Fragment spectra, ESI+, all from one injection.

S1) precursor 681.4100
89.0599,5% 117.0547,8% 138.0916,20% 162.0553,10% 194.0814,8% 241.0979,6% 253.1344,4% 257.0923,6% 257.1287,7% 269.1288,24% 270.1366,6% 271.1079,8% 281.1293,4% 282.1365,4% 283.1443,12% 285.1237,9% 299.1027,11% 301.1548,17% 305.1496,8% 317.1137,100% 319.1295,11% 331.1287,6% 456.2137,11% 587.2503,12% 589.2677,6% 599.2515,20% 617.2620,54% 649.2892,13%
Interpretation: The ion is C29H62NO16+. The selected precursor is its M+1 isotope peak. tR 5.4 min.

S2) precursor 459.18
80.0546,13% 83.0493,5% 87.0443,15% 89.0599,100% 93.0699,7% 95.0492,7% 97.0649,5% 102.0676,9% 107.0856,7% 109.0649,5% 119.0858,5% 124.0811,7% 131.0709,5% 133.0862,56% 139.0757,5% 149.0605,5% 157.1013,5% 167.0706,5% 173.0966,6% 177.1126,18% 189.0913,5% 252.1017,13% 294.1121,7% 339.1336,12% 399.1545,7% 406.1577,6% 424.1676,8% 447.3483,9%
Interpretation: By mass alone: 157.1013 C12H13+, 133.0862 C6H13O3+, 109.0649 C7H9O+, 107.0856 C8H11+, 95.0492 C6H7O+, 93.0699 C7H9+, 89.0599 C4H9O2+, 87.0443 C4H7O2+. tR 5.4 min.

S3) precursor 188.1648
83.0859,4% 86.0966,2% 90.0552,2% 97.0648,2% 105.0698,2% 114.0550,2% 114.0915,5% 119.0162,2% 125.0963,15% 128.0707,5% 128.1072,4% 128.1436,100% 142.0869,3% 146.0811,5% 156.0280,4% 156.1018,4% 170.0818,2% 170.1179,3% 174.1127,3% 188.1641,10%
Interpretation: By mass alone: 128.1436 C8H18N+. tR 5.4 min.

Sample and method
Source given for the study: environmental samples
Instrument: Q Exactive
Material: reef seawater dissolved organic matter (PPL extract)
Extract: solid-phase extraction (PPL)
Setting: coral reef, Moorea
Title: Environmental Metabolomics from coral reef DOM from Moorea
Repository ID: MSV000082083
